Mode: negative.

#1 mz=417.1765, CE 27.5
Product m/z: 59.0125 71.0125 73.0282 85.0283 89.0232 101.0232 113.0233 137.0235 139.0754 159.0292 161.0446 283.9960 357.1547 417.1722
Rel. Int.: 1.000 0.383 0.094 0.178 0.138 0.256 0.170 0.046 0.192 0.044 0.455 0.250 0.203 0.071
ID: Best ion formula, uncertain: C19H29O10-. The call may need more than this one scan.

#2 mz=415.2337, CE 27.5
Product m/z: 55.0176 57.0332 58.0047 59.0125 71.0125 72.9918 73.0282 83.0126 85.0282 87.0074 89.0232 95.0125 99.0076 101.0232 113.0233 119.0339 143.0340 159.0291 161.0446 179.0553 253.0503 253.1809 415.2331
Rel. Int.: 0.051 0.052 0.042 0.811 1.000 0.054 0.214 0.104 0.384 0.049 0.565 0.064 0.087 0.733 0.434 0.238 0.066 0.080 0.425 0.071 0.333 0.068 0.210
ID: Best ion formula, uncertain: C21H35O8-. The call may need more than this one scan.

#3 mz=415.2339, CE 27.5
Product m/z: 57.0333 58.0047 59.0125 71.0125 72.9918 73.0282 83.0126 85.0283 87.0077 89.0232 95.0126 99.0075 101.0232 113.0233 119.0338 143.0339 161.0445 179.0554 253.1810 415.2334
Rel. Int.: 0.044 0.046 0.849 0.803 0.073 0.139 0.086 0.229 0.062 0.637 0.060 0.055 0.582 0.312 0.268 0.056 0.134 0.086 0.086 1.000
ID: Mass differences fit C6H10O5 to 253.1810. Tentative formulas, best first: C22H31N4O4- (93% of fragment height).

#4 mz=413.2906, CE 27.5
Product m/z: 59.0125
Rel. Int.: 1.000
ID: Composition C23H41O6-; not identified further.

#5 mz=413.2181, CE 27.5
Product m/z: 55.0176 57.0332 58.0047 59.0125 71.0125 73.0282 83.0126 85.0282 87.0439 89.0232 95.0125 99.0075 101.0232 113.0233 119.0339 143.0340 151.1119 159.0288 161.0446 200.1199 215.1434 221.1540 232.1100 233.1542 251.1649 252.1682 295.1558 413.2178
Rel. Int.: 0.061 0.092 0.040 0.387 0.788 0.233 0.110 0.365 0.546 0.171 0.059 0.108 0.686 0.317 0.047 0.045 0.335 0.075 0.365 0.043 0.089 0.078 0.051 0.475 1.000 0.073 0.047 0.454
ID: Mass differences fit C6H10O5 to 251.1649, C6H12O6 to 233.1542.

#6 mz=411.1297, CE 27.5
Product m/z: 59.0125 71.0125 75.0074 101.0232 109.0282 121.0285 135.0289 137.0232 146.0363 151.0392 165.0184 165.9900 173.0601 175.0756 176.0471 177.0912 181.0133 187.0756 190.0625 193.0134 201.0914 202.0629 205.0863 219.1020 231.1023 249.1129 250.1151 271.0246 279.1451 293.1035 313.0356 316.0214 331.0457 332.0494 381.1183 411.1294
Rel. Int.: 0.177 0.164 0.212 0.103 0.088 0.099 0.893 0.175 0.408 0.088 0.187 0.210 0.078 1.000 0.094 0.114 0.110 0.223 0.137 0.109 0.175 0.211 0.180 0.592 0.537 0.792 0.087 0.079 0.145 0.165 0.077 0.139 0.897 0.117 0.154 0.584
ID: Ion C19H23O10-, likely [M-H]- of C19H24O10; structure open.

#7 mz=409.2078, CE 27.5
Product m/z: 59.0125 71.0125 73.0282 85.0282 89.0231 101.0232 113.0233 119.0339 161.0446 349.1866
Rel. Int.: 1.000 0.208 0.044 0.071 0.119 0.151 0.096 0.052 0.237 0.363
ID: Best ion formula, uncertain: C18H33O10-. The call may need more than this one scan.

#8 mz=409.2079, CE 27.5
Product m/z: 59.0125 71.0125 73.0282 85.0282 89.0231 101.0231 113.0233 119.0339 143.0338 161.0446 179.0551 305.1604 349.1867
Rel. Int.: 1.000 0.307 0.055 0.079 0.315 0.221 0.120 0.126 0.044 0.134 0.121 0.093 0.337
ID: Best ion formula, uncertain: C18H33O10-. The call may need more than this one scan.

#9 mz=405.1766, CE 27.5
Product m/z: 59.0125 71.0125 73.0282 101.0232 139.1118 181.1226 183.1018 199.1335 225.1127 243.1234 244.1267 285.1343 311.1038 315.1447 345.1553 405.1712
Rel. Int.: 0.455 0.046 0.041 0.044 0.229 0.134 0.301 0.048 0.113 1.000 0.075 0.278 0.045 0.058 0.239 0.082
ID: Mass differences fit C2H4O2 to 345.1553, C6H10O5 to 243.1234, C6H12O6 to 225.1127.

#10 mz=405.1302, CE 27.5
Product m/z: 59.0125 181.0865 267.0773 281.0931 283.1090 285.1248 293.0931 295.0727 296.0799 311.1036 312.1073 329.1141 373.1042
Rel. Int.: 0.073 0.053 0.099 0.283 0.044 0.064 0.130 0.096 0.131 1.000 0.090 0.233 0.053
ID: Best ion formula, uncertain: C19H21N2O8-. Estimated probability 0.77.
Fragment ions: 181.0865 C10H13O3-; 267.0773 C15H11N2O3- loss of C4H10O5; 281.0931 C16H13N2O3- loss of C3H8O5; 283.1090 C16H15N2O3- loss of C3H6O5; 285.1248 C16H17N2O3- loss of C3H4O5; 293.0931 C17H13N2O3- loss of C2H8O5; 295.0727 C16H11N2O4- loss of C3H10O4; 296.0799 C16H12N2O4-•; 311.1036 C17H15N2O4- loss of C2H6O4; 329.1141 C17H17N2O5- loss of C2H4O3; 373.1042 C18H17N2O7- loss of CH4O

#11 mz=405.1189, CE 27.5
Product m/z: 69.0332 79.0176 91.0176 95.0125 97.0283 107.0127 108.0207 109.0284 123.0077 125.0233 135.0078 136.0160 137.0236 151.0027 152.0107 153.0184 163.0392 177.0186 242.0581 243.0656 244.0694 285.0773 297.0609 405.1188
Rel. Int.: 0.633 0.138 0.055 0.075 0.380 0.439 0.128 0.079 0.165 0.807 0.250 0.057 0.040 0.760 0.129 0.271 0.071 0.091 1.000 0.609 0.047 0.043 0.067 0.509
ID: Mass differences fit C6H10O5 to 243.0656. Small ions: 108.0207 C4H2N3O-.

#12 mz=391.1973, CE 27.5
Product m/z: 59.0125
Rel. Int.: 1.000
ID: Best ion formula, uncertain: C18H31O9-. The call may need more than this one scan.

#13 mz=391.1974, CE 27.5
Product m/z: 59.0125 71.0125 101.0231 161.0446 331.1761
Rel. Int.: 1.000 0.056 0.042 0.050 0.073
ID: Best ion formula, uncertain: C18H31O9-. The call may need more than this one scan.

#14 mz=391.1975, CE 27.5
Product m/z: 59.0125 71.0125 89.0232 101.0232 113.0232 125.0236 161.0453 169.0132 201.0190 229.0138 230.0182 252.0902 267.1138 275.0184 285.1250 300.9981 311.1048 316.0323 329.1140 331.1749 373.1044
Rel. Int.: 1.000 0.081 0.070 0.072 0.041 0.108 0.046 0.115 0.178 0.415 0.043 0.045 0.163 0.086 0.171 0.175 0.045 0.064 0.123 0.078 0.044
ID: Ion C18H31O9-, likely [M-H]- of C18H32O9; structure open.

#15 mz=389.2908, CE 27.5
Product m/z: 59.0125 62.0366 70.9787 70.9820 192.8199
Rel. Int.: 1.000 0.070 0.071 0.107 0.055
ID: Ion C21H41O6-, likely [M-H]- of C21H42O6; structure open.

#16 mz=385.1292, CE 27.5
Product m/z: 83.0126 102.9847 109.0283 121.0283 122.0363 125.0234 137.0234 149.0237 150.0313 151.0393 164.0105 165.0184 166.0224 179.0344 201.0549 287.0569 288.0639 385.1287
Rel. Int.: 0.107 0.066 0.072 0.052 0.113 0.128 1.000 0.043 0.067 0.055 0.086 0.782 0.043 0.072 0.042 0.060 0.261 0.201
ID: Small ions: 150.0313 C6H4N3O2-, 122.0363 C5H4N3O-.

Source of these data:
Species named by the depositors: Carya illinoinensis
Mass spectrometer: Q Exactive
Study: Reference metabolome of Carya illinoinensis, several tissues, redundant spectra removed
